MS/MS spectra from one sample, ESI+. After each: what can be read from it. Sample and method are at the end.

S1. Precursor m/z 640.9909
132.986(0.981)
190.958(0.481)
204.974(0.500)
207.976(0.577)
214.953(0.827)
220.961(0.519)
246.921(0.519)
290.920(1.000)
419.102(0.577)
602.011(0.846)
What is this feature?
Reads as inorganic or metal-containing ion. Retention 95 s.

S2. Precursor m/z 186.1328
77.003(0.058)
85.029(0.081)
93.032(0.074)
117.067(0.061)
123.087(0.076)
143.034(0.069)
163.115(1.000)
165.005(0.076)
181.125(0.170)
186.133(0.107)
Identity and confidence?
Formula: undetermined. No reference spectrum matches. Retention 223 s.

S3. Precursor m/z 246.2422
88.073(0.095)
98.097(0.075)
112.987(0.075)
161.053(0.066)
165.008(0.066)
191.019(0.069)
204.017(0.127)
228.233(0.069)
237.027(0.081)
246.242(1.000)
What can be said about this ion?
Best ion formula, uncertain: C14H32NO2+. A better scan would help confirm this. Retention 232 s.

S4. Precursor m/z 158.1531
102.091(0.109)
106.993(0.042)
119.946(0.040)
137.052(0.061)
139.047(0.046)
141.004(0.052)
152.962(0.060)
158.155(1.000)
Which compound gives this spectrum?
Mass differences fit C4H8 to 102.091. The ion is C9H20NO+. A better scan would help confirm this. Retention 249 s.

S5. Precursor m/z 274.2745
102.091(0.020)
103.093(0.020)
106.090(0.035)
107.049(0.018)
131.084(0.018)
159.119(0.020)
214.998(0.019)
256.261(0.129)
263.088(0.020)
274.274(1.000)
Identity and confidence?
Best ion formula, uncertain: C16H36NO2+. Retention 275 s.

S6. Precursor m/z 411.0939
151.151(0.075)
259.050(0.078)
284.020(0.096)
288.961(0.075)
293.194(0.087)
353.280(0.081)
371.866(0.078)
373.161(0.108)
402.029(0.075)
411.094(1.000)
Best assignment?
Best ion formula, uncertain: C20H15F3N2NaO3+. Another ion of the same compound would help confirm this. Retention 364 s.

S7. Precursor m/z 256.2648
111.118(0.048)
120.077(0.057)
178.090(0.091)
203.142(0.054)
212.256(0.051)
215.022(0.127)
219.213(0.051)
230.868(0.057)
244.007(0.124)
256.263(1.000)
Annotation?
Best ion formula, uncertain: C16H34NO+. A better scan would help confirm this. Retention 412 s.

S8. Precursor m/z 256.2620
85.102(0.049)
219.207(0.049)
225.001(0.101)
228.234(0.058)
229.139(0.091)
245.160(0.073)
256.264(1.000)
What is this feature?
Best ion formula, uncertain: C16H34NO+. A better scan would help confirm this. Retention 414 s.

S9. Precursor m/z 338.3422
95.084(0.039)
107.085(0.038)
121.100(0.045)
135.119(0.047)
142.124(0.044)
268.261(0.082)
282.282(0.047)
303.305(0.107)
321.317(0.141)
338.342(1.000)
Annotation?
Mass differences fit H2O + NH3 to 303.305. The ion is C22H44NO+. Retention 491 s.

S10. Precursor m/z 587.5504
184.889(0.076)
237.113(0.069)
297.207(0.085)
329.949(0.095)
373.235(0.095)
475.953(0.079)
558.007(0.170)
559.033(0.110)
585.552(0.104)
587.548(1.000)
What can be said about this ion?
Best ion formula, uncertain: C36H72N2NaO2+. Another ion of the same compound would help confirm this. Retention 517 s.

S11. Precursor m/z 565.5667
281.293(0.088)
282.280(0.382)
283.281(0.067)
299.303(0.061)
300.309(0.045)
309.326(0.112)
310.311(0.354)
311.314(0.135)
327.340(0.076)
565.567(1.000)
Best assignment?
[M+H]+ of C36H72N2O2; a weak lead is N-[2-(hexadecanoylamino)ethyl]octadecanamide, CCCCCCCCCCCCCCCCCC(=O)NCCNC(=O)CCCCCCCCCCCCCCC or something close to it. A better scan would help confirm this. Retention 522 s.
Chance of each structure for C36H72N2O2 [M+H]+: N-[2-(hexadecanoylamino)ethyl]octadecanamide, CCCCCCCCCCCCCCCCCC(=O)NCCNC(=O)CCCCCCCCCCCCCCC, p=69% | other, p=31%

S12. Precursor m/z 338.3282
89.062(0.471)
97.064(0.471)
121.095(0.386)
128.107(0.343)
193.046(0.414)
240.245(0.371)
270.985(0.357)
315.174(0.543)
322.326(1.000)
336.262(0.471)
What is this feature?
Formula: undetermined. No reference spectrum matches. Retention 526 s.

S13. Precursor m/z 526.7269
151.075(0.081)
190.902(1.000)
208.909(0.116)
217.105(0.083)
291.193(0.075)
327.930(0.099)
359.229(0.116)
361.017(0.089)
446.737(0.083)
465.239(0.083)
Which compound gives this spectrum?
Reads as inorganic or metal-containing ion. A better scan would help confirm this. Retention 538 s.

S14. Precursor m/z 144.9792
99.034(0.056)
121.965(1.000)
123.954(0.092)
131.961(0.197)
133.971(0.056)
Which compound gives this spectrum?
Reads as inorganic or metal-containing ion. A better scan would help confirm this. Retention 539 s.

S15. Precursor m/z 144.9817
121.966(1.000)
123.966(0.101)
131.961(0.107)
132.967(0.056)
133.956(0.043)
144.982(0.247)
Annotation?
Reads as inorganic or metal-containing ion. Retention 561 s.

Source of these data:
Sample: blank or medium control
